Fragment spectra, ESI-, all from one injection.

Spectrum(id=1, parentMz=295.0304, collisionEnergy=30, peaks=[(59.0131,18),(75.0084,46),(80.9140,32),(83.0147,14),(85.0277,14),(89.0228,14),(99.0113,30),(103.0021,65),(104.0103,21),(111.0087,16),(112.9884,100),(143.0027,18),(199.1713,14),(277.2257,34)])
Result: C9H11O11-; most likely C9H12O11 as [M-H]-. No structure assigned. Confidence 0.77. Observed at 116 s.

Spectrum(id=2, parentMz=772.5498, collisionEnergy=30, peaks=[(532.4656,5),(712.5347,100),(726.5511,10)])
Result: Ion formula probably C42H78NO11-. Confidence 0.82. Observed at 115 s.

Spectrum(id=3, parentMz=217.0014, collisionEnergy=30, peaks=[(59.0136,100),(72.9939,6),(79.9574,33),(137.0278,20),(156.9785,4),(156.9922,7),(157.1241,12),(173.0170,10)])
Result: Tentative formulas, best first: C5H5N4O4S- 0.12. By mass alone: 72.9939 C2HO3-, 59.0136 C2H3O2-. Observed at 122 s.

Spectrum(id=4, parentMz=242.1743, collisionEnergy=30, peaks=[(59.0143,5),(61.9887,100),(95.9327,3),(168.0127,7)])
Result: Ion formula probably C13H24NO3-. Confidence 0.87. The spectrum may be mixed. Observed at 115 s.

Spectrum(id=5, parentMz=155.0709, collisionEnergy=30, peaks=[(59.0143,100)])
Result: Ion formula C8H11O3-; adduct and structure open. Confidence 0.98. Observed at 116 s.

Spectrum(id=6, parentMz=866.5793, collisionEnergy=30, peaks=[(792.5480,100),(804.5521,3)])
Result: Likely the lipid PC 38:6 (C46H80NO8P, [M+CH3COO]-). What was isolated is the M+2 isotope of that ion. Confidence 0.78. Observed at 115 s.

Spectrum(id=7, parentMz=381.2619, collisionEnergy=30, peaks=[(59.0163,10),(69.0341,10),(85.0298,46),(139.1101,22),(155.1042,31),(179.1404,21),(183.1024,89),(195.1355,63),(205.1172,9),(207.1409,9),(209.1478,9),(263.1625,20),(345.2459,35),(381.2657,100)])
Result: Tentatively the lipid FA 22:3;O3 (C22H38O5, [M-H]-). Confidence 0.60. Observed at 115 s.

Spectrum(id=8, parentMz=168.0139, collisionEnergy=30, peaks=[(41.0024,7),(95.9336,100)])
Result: Ion formula probably C4H8NO4S-. What was isolated is the M+2 isotope of that ion. Observed at 115 s.

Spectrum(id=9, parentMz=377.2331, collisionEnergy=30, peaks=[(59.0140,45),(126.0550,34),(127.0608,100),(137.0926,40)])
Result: Ion formula probably C22H33O5-. Observed at 115 s.

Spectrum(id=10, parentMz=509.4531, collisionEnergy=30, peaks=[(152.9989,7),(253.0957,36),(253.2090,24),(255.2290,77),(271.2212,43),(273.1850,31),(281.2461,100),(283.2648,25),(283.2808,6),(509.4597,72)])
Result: Ion formula probably C32H61O4-. May be an in-source fragment. The spectrum may be mixed. Observed at 118 s.

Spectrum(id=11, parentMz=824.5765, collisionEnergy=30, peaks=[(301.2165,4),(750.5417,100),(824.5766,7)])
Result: Tentatively the lipid PC O-36:5 (C44H80NO7P, [M+CH3COO]-). Confidence 0.57. Observed at 115 s.

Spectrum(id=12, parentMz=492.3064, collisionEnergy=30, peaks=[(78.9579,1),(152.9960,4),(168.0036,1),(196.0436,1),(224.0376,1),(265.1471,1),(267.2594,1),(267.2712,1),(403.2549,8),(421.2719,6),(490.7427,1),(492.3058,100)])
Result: C24H47NO7P-; most likely C24H48NO7P as [M-H]-. No structure assigned. Confidence 0.78. Observed at 123 s.
Possible structures for C24H48NO7P [M-H]- (probability): CCCCCCCCCCCCCCCCC=COCC(O)COP(=O)(O)OCCNC=O (in silico) 19%; something else 81%

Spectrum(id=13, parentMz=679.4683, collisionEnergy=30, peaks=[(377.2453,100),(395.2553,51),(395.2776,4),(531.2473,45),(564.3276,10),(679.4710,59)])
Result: Likely the lipid PA O-36:5 (C39H69O7P, [M-H]-). Confidence 0.86. Observed at 115 s.

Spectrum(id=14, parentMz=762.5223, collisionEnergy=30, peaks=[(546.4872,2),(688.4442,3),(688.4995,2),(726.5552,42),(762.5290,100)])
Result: Likely the lipid HexCer 35:2;O3 (C41H77NO9, [M+Cl]-). Another ion of the same compound would help confirm this. Confidence 0.82. Observed at 113 s.

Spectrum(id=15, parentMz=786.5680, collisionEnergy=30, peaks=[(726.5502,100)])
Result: Ion formula probably C43H80NO11-. A better scan would help confirm this. Confidence 0.87. Observed at 114 s.

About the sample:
Source given for the study: Galaxea fascicularis, Clavularia inflata
Mass spectrometer: ABI Sciex 6600 TripleTOF
Method: HILIC, negative mode
Material: whole coral holobiont
Treatment: control (27 °C)
Time: 72 h
Run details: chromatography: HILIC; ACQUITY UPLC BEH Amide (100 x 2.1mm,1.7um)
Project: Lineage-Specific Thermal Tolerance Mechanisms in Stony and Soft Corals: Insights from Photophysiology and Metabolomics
